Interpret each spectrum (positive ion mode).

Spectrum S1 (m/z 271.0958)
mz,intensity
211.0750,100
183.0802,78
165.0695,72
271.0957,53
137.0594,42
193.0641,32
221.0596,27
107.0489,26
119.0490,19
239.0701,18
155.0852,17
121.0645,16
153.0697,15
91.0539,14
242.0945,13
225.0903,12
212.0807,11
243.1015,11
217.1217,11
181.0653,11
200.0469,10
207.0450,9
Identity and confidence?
[M+H]+ of C16H14O4; a weak lead is COc1cc(C=Cc2ccc(O)c(C=O)c2)ccc1O or something close to it. (p = 0.50). RT 549 s.
Candidates for C16H14O4 [M+H]+, with the chance of each: COc1cc(C=Cc2ccc(O)c(C=O)c2)ccc1O, p=0.12; COc1cc(C=Cc2ccc(O)cc2)cc(C=O)c1O (in silico), p=0.05; none of these, p=0.83
Peak formulas, by exact mass: 271.0957 C16H15O4+ (precursor); 243.1015 C15H15O3+ loss of CO; 239.0701 C15H11O3+ loss of CH4O; 225.0903 C15H13O2+ loss of CH2O2; 221.0596 C15H9O2+ loss of CH6O2; 211.0750 C14H11O2+ loss of C2H4O2; 200.0469 C12H8O3+•; 193.0641 C14H9O+ loss of C2H6O3; 183.0802 C13H11O+ loss of C3H4O3; 181.0653 C13H9O+ loss of C3H6O3; 165.0695 C13H9+; 155.0852 C12H11+; 153.0697 C12H9+; 137.0594 C8H9O2+; 121.0645 C8H9O+; 119.0490 C8H7O+; 107.0489 C7H7O+; 91.0539 C7H7+

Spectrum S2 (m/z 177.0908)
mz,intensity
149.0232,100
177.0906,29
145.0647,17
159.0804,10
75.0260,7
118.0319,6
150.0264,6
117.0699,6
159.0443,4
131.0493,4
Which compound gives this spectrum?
Ion formula C11H13O2+; adduct and structure open. Possibly formed in the source. Much of the strong signal is not assigned to this ion. RT 549 s.

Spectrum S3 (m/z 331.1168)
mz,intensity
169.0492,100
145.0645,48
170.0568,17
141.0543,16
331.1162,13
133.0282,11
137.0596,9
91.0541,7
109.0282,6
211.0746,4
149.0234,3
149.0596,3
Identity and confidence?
Best ion formula, uncertain: C18H19O6+. (p = 0.69). RT 548 s.
Peak formulas, by exact mass: 331.1162 C18H19O6+ (precursor); 170.0568 C8H10O4+•; 169.0492 C8H9O4+; 145.0645 C10H9O+; 141.0543 C7H9O3+; 137.0596 C8H9O2+; 133.0282 C8H5O2+; 109.0282 C6H5O2+; 91.0541 C7H7+

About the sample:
Listed for the study as a whole: Aspergillaceae sp., Meruliaceae sp.
Instrument: Q Exactive Plus
Preparation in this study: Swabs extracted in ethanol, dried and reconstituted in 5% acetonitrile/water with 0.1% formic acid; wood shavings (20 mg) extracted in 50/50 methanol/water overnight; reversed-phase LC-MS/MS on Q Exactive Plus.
Extract: 50/50 methanol/water
Material: unwetted wood shavings
Dataset: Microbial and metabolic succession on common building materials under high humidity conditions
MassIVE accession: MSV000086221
